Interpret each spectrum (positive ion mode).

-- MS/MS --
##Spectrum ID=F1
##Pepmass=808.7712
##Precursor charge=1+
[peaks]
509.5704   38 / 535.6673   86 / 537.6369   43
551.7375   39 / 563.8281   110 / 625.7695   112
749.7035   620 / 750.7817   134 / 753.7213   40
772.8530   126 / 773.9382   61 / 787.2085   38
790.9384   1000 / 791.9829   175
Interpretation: Ion formula probably C51H102NO5+. RT = 4325 s

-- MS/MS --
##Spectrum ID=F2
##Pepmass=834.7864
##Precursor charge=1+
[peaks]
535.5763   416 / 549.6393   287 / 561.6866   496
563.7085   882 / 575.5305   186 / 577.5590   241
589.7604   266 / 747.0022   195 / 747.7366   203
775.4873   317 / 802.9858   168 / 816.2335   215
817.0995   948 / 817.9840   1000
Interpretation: Ion formula probably C53H104NO5+. RT = 4323 s

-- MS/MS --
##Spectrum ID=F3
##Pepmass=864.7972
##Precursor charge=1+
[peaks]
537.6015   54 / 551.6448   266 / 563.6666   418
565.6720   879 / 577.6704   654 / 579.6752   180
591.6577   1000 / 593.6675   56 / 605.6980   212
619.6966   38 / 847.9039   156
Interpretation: Ion formula probably C54H106NO6+. RT = 4313 s

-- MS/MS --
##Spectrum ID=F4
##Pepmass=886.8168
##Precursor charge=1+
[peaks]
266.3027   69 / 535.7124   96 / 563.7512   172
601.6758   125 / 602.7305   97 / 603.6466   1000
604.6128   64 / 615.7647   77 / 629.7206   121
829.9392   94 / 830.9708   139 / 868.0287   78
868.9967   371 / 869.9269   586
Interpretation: Ion formula probably C57H108NO5+. A better scan would help confirm this. RT = 4342 s

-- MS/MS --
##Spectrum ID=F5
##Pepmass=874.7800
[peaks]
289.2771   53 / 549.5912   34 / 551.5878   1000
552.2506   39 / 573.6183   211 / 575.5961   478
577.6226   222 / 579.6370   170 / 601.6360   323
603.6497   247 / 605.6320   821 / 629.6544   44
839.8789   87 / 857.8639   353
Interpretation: Ion formula probably C55H104NO6+. A better scan would help confirm this. RT = 4284 s

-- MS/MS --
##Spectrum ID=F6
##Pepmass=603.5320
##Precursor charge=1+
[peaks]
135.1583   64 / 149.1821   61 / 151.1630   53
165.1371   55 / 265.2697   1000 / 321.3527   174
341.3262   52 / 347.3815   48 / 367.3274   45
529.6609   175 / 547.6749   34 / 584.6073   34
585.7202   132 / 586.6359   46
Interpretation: Composition C39H71O4+; not identified further. A better scan would help confirm this. RT = 4353 s

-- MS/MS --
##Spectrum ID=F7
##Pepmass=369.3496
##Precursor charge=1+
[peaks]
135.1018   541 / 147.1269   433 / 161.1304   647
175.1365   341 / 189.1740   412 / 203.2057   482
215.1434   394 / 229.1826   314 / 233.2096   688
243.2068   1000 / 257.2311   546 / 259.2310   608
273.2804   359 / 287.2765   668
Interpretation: Ion formula probably C27H45+. A better scan would help confirm this. Some main peaks are unassigned, so the spectrum may be mixed. RT = 4334 s

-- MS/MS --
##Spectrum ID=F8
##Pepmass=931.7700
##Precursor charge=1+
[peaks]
597.6423   86 / 599.6403   37 / 603.6892   54
623.6299   80 (C41H83O3+) / 625.6809   624 / 626.6942   82
627.7000   63 / 647.6287   44 (C43H83O3+) / 649.6656   1000 (C47H85+)
650.6430   166 / 651.6864   122 / 675.6744   84
677.7208   84 / 914.0195   35
Interpretation: Ion formula probably C61H103O6+. RT = 4281 s

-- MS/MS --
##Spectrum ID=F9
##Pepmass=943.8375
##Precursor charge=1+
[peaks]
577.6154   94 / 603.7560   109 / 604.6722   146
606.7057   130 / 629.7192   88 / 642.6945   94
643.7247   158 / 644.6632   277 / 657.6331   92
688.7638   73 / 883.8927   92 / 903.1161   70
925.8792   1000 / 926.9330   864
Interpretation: Ion formula probably C59H111N2O6+. Another ion of the same compound would help confirm this. RT = 4294 s

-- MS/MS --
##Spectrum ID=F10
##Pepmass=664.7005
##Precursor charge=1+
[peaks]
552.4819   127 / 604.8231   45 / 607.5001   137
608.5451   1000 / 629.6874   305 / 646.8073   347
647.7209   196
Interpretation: Reads as inorganic or metal-containing ion. Confidence 0.65. RT = 4282 s

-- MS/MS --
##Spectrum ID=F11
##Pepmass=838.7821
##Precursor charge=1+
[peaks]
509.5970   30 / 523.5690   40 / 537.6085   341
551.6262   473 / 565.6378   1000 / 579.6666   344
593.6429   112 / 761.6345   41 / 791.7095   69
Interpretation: Ion formula probably C52H104NO6+. RT = 4317 s

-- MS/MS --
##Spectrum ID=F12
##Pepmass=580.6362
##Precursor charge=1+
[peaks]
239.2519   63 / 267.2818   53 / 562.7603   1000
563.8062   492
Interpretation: Reads as inorganic or metal-containing ion. A better scan would help confirm this. Confidence 0.78. RT = 4327 s

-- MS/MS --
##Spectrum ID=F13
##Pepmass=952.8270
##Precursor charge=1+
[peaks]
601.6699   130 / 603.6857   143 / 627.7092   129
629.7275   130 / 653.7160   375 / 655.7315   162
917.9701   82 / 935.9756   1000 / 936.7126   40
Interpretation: Ion formula probably C61H110NO6+. RT = 4279 s

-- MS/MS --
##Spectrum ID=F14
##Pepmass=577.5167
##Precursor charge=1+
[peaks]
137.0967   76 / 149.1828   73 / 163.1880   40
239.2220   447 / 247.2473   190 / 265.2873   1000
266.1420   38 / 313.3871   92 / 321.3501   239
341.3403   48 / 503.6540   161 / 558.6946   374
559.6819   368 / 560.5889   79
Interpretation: Ion formula probably C37H69O4+. RT = 4347 s

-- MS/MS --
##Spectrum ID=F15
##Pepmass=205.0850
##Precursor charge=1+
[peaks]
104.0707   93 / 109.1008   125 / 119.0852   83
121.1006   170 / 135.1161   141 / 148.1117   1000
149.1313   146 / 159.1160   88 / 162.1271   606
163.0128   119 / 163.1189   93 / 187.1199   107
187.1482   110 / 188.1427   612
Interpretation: Ion formula probably C12H13O3+. This spectrum alone may not be enough to confirm it. RT = 4345 s

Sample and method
Sample origin: Homo sapiens
Acquired on: LTQ Orbitrap Velos
Preparation in this study: MPLEx chloroform/methanol extraction; lipid (organic) phase analysed by LC-MS/MS on LTQ Orbitrap Velos, positive mode, HSS T3 column.
Treatment: mock infection
Material: primary human airway epithelial cells
Extract: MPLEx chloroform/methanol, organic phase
Method: lipidomics, positive mode, LTQ Orbitrap Velos, HSS T3 column
Time: 12 h
Project: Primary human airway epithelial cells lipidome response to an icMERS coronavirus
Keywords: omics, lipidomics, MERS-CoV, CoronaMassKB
